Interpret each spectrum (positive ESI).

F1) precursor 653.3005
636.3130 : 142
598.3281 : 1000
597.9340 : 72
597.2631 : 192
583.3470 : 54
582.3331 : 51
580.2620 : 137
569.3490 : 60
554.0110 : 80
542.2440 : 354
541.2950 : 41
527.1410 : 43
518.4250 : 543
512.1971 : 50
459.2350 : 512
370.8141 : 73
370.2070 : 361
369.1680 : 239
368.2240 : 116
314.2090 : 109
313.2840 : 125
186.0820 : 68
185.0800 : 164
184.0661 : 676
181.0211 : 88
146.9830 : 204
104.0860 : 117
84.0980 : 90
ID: Tentative composition C33H51O9P2+. This ion alone may not settle the call. Observed at 15.6 min.

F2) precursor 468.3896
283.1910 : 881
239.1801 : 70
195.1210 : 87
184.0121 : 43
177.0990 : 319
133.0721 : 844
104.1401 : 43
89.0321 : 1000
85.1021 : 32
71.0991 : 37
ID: Tentative composition C24H54NO7+. A better scan would help confirm this. Some main peaks are unassigned, so the spectrum may be mixed. Observed at 15.6 min.

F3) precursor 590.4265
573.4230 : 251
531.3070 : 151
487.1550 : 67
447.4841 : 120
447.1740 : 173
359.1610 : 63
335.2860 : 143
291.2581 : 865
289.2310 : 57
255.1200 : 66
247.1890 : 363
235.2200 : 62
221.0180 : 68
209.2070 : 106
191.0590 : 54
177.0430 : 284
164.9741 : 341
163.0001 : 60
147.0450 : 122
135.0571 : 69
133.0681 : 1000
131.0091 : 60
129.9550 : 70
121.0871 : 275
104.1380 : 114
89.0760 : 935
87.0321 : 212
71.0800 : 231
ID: Composition C31H60NO9+; not identified further. A better scan would help confirm this. Some main peaks are unassigned, so the spectrum may be mixed. Observed at 15.6 min.

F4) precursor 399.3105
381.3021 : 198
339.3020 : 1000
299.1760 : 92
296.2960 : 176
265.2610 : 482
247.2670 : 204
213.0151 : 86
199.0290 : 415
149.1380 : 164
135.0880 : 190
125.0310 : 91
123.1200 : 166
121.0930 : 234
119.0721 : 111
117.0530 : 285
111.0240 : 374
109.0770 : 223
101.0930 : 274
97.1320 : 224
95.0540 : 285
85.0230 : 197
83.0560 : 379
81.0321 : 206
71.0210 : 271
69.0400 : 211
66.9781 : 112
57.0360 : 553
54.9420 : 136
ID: Composition C23H43O5+; not identified further. A better scan would help confirm this. Some main peaks are unassigned, so the spectrum may be mixed. Observed at 15.6 min.

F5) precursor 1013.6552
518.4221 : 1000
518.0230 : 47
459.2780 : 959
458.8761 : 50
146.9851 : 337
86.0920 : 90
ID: Composition C48H100N2NaO14P2+; not identified further. A better scan would help confirm this. Estimated probability 0.97. Observed at 15.6 min.

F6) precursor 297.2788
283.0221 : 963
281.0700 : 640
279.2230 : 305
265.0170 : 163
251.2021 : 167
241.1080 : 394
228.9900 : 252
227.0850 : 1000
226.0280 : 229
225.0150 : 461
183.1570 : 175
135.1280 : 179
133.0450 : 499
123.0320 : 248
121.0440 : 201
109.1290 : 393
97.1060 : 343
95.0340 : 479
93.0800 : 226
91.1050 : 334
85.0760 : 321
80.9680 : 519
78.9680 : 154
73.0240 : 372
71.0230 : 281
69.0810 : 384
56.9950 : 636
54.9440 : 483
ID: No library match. No formula scored well. Observed at 15.6 min.

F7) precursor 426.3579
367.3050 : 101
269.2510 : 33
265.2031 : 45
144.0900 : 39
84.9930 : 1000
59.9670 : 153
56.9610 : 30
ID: Composition C25H48NO4+; not identified further. A better scan would help confirm this. Observed at 15.6 min.

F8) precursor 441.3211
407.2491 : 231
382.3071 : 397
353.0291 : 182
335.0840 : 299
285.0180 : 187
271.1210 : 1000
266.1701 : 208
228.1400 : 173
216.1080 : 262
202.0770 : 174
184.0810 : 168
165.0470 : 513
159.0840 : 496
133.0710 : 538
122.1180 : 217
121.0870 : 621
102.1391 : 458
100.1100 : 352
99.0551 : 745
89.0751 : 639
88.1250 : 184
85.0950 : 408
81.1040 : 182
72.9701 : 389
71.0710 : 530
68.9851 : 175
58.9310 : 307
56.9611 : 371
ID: Composition C25H45O6+; not identified further. A better scan would help confirm this. Some main peaks are unassigned, so the spectrum may be mixed. Observed at 15.6 min.

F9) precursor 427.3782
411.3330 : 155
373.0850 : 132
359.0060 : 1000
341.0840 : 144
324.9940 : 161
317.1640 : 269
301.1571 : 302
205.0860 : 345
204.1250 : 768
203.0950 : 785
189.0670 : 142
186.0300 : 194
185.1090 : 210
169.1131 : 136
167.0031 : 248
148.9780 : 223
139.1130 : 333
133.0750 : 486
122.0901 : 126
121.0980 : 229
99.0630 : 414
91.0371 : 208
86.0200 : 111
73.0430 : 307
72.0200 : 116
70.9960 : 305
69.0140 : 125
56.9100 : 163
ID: Composition C26H51O4+; not identified further. A better scan would help confirm this. Some main peaks are unassigned, so the spectrum may be mixed. Observed at 15.6 min.

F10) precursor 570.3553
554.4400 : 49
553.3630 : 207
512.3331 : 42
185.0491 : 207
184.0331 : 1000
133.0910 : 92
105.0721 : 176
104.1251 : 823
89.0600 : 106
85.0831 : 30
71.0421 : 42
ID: Composition C30H53NO7P+; not identified further. A better scan would help confirm this. Some main peaks are unassigned, so the spectrum may be mixed. Observed at 15.6 min.

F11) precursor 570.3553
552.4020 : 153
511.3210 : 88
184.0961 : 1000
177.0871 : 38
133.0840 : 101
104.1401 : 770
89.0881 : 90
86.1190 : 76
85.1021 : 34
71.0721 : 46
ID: Composition C30H53NO7P+; not identified further. A better scan would help confirm this. Observed at 15.6 min.

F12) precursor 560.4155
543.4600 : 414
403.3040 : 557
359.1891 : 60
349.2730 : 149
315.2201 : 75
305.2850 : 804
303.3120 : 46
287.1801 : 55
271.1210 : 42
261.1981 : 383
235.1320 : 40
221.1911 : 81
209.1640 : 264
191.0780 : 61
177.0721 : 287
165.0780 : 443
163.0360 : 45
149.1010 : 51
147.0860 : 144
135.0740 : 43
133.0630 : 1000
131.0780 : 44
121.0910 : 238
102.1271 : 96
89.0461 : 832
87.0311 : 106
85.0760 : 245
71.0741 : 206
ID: Composition C30H58NO8+; not identified further. A better scan would help confirm this. Observed at 15.6 min.

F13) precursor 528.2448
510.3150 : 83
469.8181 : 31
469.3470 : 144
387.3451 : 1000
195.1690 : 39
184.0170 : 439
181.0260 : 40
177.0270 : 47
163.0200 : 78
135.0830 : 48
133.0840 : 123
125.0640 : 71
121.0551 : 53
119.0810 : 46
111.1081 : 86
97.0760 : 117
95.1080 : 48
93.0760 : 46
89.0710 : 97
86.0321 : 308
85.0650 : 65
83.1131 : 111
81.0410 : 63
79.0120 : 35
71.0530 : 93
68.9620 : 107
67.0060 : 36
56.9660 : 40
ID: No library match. No formula scored well. Observed at 15.6 min.

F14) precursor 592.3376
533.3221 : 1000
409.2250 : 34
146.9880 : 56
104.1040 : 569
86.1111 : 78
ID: A weak lead: LPC 22:5, C30H52NO7P, [M+Na]+. A better scan would help confirm this. Estimated probability 0.53. Observed at 15.6 min.
Peak assignments: 533.3221: C28H49NNaO5P+•

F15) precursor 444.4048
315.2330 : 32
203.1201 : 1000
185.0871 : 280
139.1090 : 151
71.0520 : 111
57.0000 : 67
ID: Composition C26H54NO4+; not identified further. A better scan would help confirm this. Some main peaks are unassigned, so the spectrum may be mixed. Observed at 15.6 min.

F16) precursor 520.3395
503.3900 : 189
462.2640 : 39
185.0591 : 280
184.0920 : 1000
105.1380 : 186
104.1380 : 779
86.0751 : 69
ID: Composition C26H51NO7P+; not identified further. A better scan would help confirm this. Some main peaks are unassigned, so the spectrum may be mixed. Observed at 15.6 min.

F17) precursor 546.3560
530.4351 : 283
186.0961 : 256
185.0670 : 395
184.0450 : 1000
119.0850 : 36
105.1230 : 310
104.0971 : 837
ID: Composition C28H53NO7P+; not identified further. A better scan would help confirm this. Some main peaks are unassigned, so the spectrum may be mixed. Observed at 15.6 min.

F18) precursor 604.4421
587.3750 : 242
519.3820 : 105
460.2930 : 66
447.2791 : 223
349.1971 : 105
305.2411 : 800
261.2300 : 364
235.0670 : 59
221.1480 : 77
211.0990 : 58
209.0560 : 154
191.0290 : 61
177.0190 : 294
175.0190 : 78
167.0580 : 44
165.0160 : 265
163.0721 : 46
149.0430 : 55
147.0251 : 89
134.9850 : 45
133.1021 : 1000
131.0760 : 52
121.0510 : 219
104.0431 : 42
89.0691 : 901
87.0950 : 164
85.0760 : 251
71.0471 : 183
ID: Composition C32H62NO9+; not identified further. A better scan would help confirm this. Observed at 15.6 min.

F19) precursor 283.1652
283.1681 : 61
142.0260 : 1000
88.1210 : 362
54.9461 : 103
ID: Tentative composition C14H23N2O4+. A better scan would help confirm this. Estimated probability 0.73. Observed at 15.6 min.
Ranked candidates for C7H11NO2 [2M+H]+: 1-morpholin-4-ylprop-2-en-1-one, C=CC(=O)N1CCOCC1 (0.24); not listed (0.76)
Peak assignments: 142.0260: C6H6O4+•

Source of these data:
Organism or sample type: Homo sapiens
Acquired on: Orbitrap Eclipse
Sample: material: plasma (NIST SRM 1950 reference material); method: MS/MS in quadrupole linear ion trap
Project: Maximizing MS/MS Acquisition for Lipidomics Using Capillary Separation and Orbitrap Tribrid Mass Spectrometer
